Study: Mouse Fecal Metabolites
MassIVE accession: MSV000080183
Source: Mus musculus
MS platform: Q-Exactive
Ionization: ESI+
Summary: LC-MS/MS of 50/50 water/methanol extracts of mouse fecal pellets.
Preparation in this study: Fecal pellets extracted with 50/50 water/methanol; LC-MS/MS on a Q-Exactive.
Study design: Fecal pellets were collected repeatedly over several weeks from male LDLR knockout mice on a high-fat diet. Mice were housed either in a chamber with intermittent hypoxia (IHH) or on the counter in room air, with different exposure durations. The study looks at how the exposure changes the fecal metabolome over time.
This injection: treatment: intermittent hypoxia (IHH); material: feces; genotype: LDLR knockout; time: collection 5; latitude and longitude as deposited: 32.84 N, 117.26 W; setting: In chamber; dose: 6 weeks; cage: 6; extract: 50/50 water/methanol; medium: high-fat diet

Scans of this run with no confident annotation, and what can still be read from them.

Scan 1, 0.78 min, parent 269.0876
70.0654 / 6 C4H8N+
84.0810 / 5 C5H10N+
86.0965 / 8
110.0713 / 26 C5H8N3+
137.0460 / 100 C5H5N4O+
138.0580 / 5
152.0567 / 42
153.0616 / 4
156.0768 / 7 C6H10N3O2+
Tentatively Inosine, O=c1nc[nH]c2c1ncn2C1OC(CO)C(O)C1O (C10H12N4O5, [M+H]+).
Chance of each structure for C10H12N4O5 [M+H]+: Inosine, O=c1nc[nH]c2c1ncn2C1OC(CO)C(O)C1O 0.68 | Allopurinol riboside, OCC1OC(n2ncc3c(O)ncnc32)C(O)C1O 0.04 | not listed 0.28

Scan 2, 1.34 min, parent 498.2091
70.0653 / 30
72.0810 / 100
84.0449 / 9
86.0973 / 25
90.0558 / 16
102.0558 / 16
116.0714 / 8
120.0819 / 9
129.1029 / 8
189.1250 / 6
Small ions: 120.0819 C8H10N+, 116.0714 C5H10NO2+, 102.0558 C4H8NO2+, 90.0558 C3H8NO2+, 86.0973 C5H12N+, 84.0449 C4H6NO+, 72.0810 C4H10N+, 70.0653 C4H8N+. Commonly read as 86.0973 (leucine or isoleucine immonium), 70.0653 (proline immonium), though other structures fit.

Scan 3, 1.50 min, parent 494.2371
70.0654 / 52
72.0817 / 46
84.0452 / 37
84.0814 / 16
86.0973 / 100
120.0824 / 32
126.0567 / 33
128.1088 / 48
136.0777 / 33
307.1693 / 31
Small ions: 86.0973 C5H12N+, 84.0814 C5H10N+, 84.0452 C4H6NO+, 72.0817 C4H10N+, 70.0654 C4H8N+. Commonly read as 86.0973 (leucine or isoleucine immonium), 84.0814 (lysine or pipecolate immonium), 84.0452 (glutamate or glutamine fragment), though other structures fit.

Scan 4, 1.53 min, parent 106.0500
56.9655 / 10
60.0448 / 100 C2H6NO+ (CH2O2 lost)
79.0544 / 31
88.0393 / 18 C3H6NO2+ (H2O lost)
95.0492 / 17
97.0076 / 40
Best ion formula, uncertain: C3H8NO3+. Possibly formed in the source.

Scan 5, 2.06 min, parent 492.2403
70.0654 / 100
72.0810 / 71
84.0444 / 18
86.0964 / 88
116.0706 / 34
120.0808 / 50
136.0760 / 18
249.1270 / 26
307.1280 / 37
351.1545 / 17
Small ions: 120.0808 C8H10N+, 116.0706 C5H10NO2+, 86.0964 C5H12N+, 84.0444 C4H6NO+, 72.0810 C4H10N+, 70.0654 C4H8N+. Commonly read as 120.0808 (phenylalanine immonium), 86.0964 (leucine or isoleucine immonium), 84.0444 (glutamate or glutamine fragment), though other structures fit.

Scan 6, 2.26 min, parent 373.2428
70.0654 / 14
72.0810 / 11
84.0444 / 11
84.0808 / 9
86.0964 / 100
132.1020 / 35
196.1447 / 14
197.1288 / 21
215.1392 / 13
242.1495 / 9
Small ions: 86.0964 C5H12N+, 84.0808 C5H10N+, 84.0444 C4H6NO+, 72.0810 C4H10N+, 70.0654 C4H8N+. Commonly read as 86.0964 (leucine or isoleucine immonium), though other structures fit.

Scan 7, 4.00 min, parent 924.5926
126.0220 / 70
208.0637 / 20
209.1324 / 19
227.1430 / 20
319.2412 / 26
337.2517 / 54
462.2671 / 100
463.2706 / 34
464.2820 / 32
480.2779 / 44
Unassigned.

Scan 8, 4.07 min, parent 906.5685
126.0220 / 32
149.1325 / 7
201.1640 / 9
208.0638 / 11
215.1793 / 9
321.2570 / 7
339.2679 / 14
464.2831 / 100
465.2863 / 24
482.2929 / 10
Small ions: 149.1325 C11H17+.

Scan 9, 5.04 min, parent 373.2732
85.0284 / 100 C4H5O2+
95.0854 / 20 C7H11+
107.0854 / 19 C8H11+
121.1012 / 19 C9H13+
135.1168 / 25 C10H15+
147.1168 / 22 C11H15+
161.1323 / 20 C12H17+
337.2518 / 20 C24H33O+ (2 H2O lost)
355.2626 / 39 C24H35O2+ (H2O lost)
357.2782 / 65
Ion C24H37O3+, likely [M+H-2H2O]+ of C24H40O5; structure open.
Chance of each structure: cholic acid, CC(CCC(=O)O)C1CCC2C3C(O)CC4CC(O)CCC4(C)C3CC(O)C12C as [M+H-2H2O]+ 0.16 | 3a,7k-chenodeoxy-cholic-acid, CC(CCC(=O)O)C1CCC2C3C(=O)CC4CC(O)CCC4(C)C3CCC12C as [M+H-H2O]+ 0.05 | CC(CCC(=O)O)C1CCC2C3CC(=O)C4CC(O)CCC4(C)C3CCC12C as [M+H-H2O]+ 0.04 | 3alpha,11beta,12beta-Trihydroxy-5beta-cholan-24-oic Acid, CC(CCC(=O)O)C1CCC2C3CCC4CC(O)CCC4(C)C3C(O)C(O)C12C as [M+H-2H2O]+ 0.04 | Cygnocholic acid, CC(CCC(=O)O)C1CC(O)C2C3C(O)CC4CC(O)CCC4(C)C3CCC12C as [M+H-2H2O]+ 0.03 | not listed 0.68

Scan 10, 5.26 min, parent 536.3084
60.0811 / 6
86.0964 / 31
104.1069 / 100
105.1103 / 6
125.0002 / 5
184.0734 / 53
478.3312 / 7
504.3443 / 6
Small ions: 104.1069 C5H14NO+, 86.0964 C5H12N+, 60.0811 C3H10N+. Commonly read as 104.1069 (choline), though other structures fit.

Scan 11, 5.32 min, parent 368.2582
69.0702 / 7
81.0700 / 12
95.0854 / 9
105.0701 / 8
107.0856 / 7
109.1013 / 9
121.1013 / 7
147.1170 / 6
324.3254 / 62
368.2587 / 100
Small ions: 147.1170 C11H15+, 121.1013 C9H13+, 109.1013 C8H13+, 107.0856 C8H11+, 105.0701 C8H9+, 95.0854 C7H11+, 81.0700 C6H9+, 69.0702 C5H9+.

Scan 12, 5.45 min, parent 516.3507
71.0858 / 25 C5H11+
85.1012 / 17 C6H13+
86.0964 / 17
87.0440 / 33 C4H7O2+
89.0597 / 30
103.0389 / 52 C4H7O3+
104.1069 / 100
131.0704 / 23 C6H11O3+
146.9837 / 15
459.2480 / 33
Best ion formula, uncertain: C27H50NO8+.

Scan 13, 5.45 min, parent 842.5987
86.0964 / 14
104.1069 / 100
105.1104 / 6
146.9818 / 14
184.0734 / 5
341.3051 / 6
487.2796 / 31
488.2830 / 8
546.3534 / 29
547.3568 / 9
Small ions: 104.1069 C5H14NO+, 86.0964 C5H12N+. Commonly read as 104.1069 (choline), though other structures fit.

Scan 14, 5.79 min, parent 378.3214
57.0703 / 29 C4H9+
70.0654 / 20
71.0858 / 25 C5H11+
73.0286 / 100 C3H5O2+
85.1013 / 18 C6H13+
89.0596 / 30
116.0706 / 42
133.0865 / 10
151.0965 / 39 C6H15O4+
179.0915 / 23 C7H15O5+
Best ion formula, uncertain: C20H44NO5+.

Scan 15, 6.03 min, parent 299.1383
212.1309 / 5
225.1023 / 5 C14H13N2O+ (C3H6O2 lost)
239.1215 / 4
240.1247 / 5
255.1122 / 13 C15H15N2O2+ (C2H4O lost)
257.1318 / 3
271.1439 / 14 C16H19N2O2+ (CO lost)
272.1513 / 3
284.1198 / 3
299.1382 / 100 C17H19N2O3+ precursor
Best ion formula, uncertain: C17H19N2O3+.

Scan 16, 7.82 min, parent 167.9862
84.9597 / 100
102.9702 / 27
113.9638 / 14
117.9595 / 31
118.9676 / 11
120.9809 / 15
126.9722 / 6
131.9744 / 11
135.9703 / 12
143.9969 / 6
Reads as inorganic or metal-containing ion.
